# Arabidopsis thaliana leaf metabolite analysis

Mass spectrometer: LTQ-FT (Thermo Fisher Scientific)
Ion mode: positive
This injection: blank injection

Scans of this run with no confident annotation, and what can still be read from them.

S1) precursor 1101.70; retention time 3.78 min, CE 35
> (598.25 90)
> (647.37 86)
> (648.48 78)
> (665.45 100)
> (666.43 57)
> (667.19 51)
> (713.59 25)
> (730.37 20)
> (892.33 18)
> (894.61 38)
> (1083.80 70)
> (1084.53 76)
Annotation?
[M+H]+ of C60H92N8O11; a weak lead is Aureobasidin A, CCC(C)C1NC(=O)C2CCCN2C(=O)C(Cc2ccccc2)N(C)C(=O)C(Cc2ccccc2)NC(=O)C(C(C)C)N(C)C(=O)C(C(C)CC)OC(=O)C(C(C)(C)O)N(C)C(=O)C(CC(C)C)NC(=O)C(C(C)C)N(C)C1=O or something close to it. A better scan would help confirm this. Estimated probability 0.58.
Structure candidates for C60H92N8O11 [M+H]+, most likely first: Aureobasidin A, CCC(C)C1NC(=O)C2CCCN2C(=O)C(Cc2ccccc2)N(C)C(=O)C(Cc2ccccc2)NC(=O)C(C(C)C)N(C)C(=O)C(C(C)CC)OC(=O)C(C(C)(C)O)N(C)C(=O)C(CC(C)C)NC(=O)C(C(C)C)N(C)C1=O, p=0.58; CCC(C)C1OC(=O)C(C(C)(C)O)N(C)C(=O)C(CC(C)C)NC(=O)C(C(C)C)N(C)C(=O)C(CC(C)C)NC(=O)C2CCCN2C(=O)C(Cc2ccccc2)N(C)C(=O)C(Cc2ccccc2)NC(=O)C(C(C)C)N(C)C1=O, p=0.03; something else, p=0.39

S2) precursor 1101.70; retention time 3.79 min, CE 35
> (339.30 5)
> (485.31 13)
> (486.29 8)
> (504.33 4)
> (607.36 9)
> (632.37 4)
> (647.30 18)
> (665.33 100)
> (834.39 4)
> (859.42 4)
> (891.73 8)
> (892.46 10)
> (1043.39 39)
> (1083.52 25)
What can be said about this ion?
[M+H]+ of C60H92N8O11; a weak lead is Aureobasidin A, CCC(C)C1NC(=O)C2CCCN2C(=O)C(Cc2ccccc2)N(C)C(=O)C(Cc2ccccc2)NC(=O)C(C(C)C)N(C)C(=O)C(C(C)CC)OC(=O)C(C(C)(C)O)N(C)C(=O)C(CC(C)C)NC(=O)C(C(C)C)N(C)C1=O or something close to it. Estimated probability 0.62.
Structure candidates for C60H92N8O11 [M+H]+, most likely first: Aureobasidin A, CCC(C)C1NC(=O)C2CCCN2C(=O)C(Cc2ccccc2)N(C)C(=O)C(Cc2ccccc2)NC(=O)C(C(C)C)N(C)C(=O)C(C(C)CC)OC(=O)C(C(C)(C)O)N(C)C(=O)C(CC(C)C)NC(=O)C(C(C)C)N(C)C1=O, p=0.62; CCC(C)C1OC(=O)C(C(C)(C)O)N(C)C(=O)C(CC(C)C)NC(=O)C(C(C)C)N(C)C(=O)C(CC(C)C)NC(=O)C2CCCN2C(=O)C(Cc2ccccc2)N(C)C(=O)C(Cc2ccccc2)NC(=O)C(C(C)C)N(C)C1=O, p=0.05; something else, p=0.33

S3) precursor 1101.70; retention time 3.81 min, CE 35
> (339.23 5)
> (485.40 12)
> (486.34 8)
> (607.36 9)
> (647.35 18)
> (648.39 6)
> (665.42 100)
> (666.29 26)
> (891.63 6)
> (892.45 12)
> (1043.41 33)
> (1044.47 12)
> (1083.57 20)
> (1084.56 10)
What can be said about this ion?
[M+H]+ of C60H92N8O11; a weak lead is Aureobasidin A, CCC(C)C1NC(=O)C2CCCN2C(=O)C(Cc2ccccc2)N(C)C(=O)C(Cc2ccccc2)NC(=O)C(C(C)C)N(C)C(=O)C(C(C)CC)OC(=O)C(C(C)(C)O)N(C)C(=O)C(CC(C)C)NC(=O)C(C(C)C)N(C)C1=O or something close to it. Estimated probability 0.56.
Structure candidates for C60H92N8O11 [M+H]+, most likely first: Aureobasidin A, CCC(C)C1NC(=O)C2CCCN2C(=O)C(Cc2ccccc2)N(C)C(=O)C(Cc2ccccc2)NC(=O)C(C(C)C)N(C)C(=O)C(C(C)CC)OC(=O)C(C(C)(C)O)N(C)C(=O)C(CC(C)C)NC(=O)C(C(C)C)N(C)C1=O, p=0.56; something else, p=0.44

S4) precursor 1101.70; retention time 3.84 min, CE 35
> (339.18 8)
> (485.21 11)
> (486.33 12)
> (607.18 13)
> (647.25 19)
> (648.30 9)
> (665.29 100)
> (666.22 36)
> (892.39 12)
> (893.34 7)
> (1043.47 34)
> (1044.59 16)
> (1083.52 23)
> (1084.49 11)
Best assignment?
[M+H]+ of C60H92N8O11; a weak lead is Aureobasidin A, CCC(C)C1NC(=O)C2CCCN2C(=O)C(Cc2ccccc2)N(C)C(=O)C(Cc2ccccc2)NC(=O)C(C(C)C)N(C)C(=O)C(C(C)CC)OC(=O)C(C(C)(C)O)N(C)C(=O)C(CC(C)C)NC(=O)C(C(C)C)N(C)C1=O or something close to it. A better scan would help confirm this. Estimated probability 0.58.
Structure candidates for C60H92N8O11 [M+H]+, most likely first: Aureobasidin A, CCC(C)C1NC(=O)C2CCCN2C(=O)C(Cc2ccccc2)N(C)C(=O)C(Cc2ccccc2)NC(=O)C(C(C)C)N(C)C(=O)C(C(C)CC)OC(=O)C(C(C)(C)O)N(C)C(=O)C(CC(C)C)NC(=O)C(C(C)C)N(C)C1=O, p=0.58; CCC(C)C1OC(=O)C(C(C)(C)O)N(C)C(=O)C(CC(C)C)NC(=O)C(C(C)C)N(C)C(=O)C(CC(C)C)NC(=O)C2CCCN2C(=O)C(Cc2ccccc2)N(C)C(=O)C(Cc2ccccc2)NC(=O)C(C(C)C)N(C)C1=O, p=0.03; something else, p=0.39

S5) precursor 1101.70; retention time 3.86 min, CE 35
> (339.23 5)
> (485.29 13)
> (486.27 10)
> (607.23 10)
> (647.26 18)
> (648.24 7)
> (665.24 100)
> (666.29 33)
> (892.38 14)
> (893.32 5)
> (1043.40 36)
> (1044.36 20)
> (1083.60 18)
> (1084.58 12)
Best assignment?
[M+H]+ of C60H92N8O11; a weak lead is Aureobasidin A, CCC(C)C1NC(=O)C2CCCN2C(=O)C(Cc2ccccc2)N(C)C(=O)C(Cc2ccccc2)NC(=O)C(C(C)C)N(C)C(=O)C(C(C)CC)OC(=O)C(C(C)(C)O)N(C)C(=O)C(CC(C)C)NC(=O)C(C(C)C)N(C)C1=O or something close to it. Estimated probability 0.56.
Structure candidates for C60H92N8O11 [M+H]+, most likely first: Aureobasidin A, CCC(C)C1NC(=O)C2CCCN2C(=O)C(Cc2ccccc2)N(C)C(=O)C(Cc2ccccc2)NC(=O)C(C(C)C)N(C)C(=O)C(C(C)CC)OC(=O)C(C(C)(C)O)N(C)C(=O)C(CC(C)C)NC(=O)C(C(C)C)N(C)C1=O, p=0.56; something else, p=0.44

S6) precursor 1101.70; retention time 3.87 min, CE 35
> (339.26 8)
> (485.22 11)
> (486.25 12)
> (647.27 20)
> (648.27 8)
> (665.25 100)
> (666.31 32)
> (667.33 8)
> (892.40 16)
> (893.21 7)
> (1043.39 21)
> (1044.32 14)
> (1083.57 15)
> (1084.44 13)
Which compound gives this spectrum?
[M+H]+ of C60H92N8O11; a weak lead is Aureobasidin A, CCC(C)C1NC(=O)C2CCCN2C(=O)C(Cc2ccccc2)N(C)C(=O)C(Cc2ccccc2)NC(=O)C(C(C)C)N(C)C(=O)C(C(C)CC)OC(=O)C(C(C)(C)O)N(C)C(=O)C(CC(C)C)NC(=O)C(C(C)C)N(C)C1=O or something close to it. A better scan would help confirm this. Estimated probability 0.58. The spectrum may be mixed.
Structure candidates for C60H92N8O11 [M+H]+, most likely first: Aureobasidin A, CCC(C)C1NC(=O)C2CCCN2C(=O)C(Cc2ccccc2)N(C)C(=O)C(Cc2ccccc2)NC(=O)C(C(C)C)N(C)C(=O)C(C(C)CC)OC(=O)C(C(C)(C)O)N(C)C(=O)C(CC(C)C)NC(=O)C(C(C)C)N(C)C1=O, p=0.58; CCC(C)C1OC(=O)C(C(C)(C)O)N(C)C(=O)C(CC(C)C)NC(=O)C(C(C)C)N(C)C(=O)C(CC(C)C)NC(=O)C2CCCN2C(=O)C(Cc2ccccc2)N(C)C(=O)C(Cc2ccccc2)NC(=O)C(C(C)C)N(C)C1=O, p=0.03; something else, p=0.39

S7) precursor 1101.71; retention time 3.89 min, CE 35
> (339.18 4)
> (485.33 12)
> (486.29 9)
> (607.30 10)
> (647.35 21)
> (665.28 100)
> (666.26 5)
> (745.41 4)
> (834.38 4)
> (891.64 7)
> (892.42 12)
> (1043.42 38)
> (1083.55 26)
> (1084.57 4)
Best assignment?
[M+H]+ of C60H92N8O11; a weak lead is Aureobasidin A, CCC(C)C1NC(=O)C2CCCN2C(=O)C(Cc2ccccc2)N(C)C(=O)C(Cc2ccccc2)NC(=O)C(C(C)C)N(C)C(=O)C(C(C)CC)OC(=O)C(C(C)(C)O)N(C)C(=O)C(CC(C)C)NC(=O)C(C(C)C)N(C)C1=O or something close to it. A better scan would help confirm this. Estimated probability 0.58.
Structure candidates for C60H92N8O11 [M+H]+, most likely first: Aureobasidin A, CCC(C)C1NC(=O)C2CCCN2C(=O)C(Cc2ccccc2)N(C)C(=O)C(Cc2ccccc2)NC(=O)C(C(C)C)N(C)C(=O)C(C(C)CC)OC(=O)C(C(C)(C)O)N(C)C(=O)C(CC(C)C)NC(=O)C(C(C)C)N(C)C1=O, p=0.58; CCC(C)C1OC(=O)C(C(C)(C)O)N(C)C(=O)C(CC(C)C)NC(=O)C(C(C)C)N(C)C(=O)C(CC(C)C)NC(=O)C2CCCN2C(=O)C(Cc2ccccc2)N(C)C(=O)C(Cc2ccccc2)NC(=O)C(C(C)C)N(C)C1=O, p=0.03; something else, p=0.39

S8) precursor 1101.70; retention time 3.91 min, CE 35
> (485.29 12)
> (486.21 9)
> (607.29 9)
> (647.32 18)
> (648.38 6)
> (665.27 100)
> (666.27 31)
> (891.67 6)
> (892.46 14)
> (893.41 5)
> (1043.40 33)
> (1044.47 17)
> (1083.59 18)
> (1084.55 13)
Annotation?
[M+H]+ of C60H92N8O11; a weak lead is Aureobasidin A, CCC(C)C1NC(=O)C2CCCN2C(=O)C(Cc2ccccc2)N(C)C(=O)C(Cc2ccccc2)NC(=O)C(C(C)C)N(C)C(=O)C(C(C)CC)OC(=O)C(C(C)(C)O)N(C)C(=O)C(CC(C)C)NC(=O)C(C(C)C)N(C)C1=O or something close to it. A better scan would help confirm this. Estimated probability 0.58.
Structure candidates for C60H92N8O11 [M+H]+, most likely first: Aureobasidin A, CCC(C)C1NC(=O)C2CCCN2C(=O)C(Cc2ccccc2)N(C)C(=O)C(Cc2ccccc2)NC(=O)C(C(C)C)N(C)C(=O)C(C(C)CC)OC(=O)C(C(C)(C)O)N(C)C(=O)C(CC(C)C)NC(=O)C(C(C)C)N(C)C1=O, p=0.58; CCC(C)C1OC(=O)C(C(C)(C)O)N(C)C(=O)C(CC(C)C)NC(=O)C(C(C)C)N(C)C(=O)C(CC(C)C)NC(=O)C2CCCN2C(=O)C(Cc2ccccc2)N(C)C(=O)C(Cc2ccccc2)NC(=O)C(C(C)C)N(C)C1=O, p=0.03; something else, p=0.39
